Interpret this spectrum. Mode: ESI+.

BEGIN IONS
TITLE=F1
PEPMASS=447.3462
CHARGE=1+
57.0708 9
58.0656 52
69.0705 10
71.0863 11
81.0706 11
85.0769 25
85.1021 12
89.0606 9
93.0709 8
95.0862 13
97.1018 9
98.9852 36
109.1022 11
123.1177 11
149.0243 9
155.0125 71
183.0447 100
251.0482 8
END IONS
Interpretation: Ion formula probably C28H47O4+. This scan alone may not settle the call. tR 347 s.

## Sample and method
Organism or sample type: Mus musculus
Mass spectrometer: Q-Exactive
Study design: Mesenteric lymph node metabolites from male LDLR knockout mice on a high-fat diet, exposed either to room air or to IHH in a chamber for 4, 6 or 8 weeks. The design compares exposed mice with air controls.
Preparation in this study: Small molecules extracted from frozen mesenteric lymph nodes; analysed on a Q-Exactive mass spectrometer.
Material: mesenteric lymph node
Medium: high-fat diet
Genotype: LDLR knockout
Dataset: Mouse Mesenteric Lymph Node Metabolites
Keywords: Mouse, Lymph Node
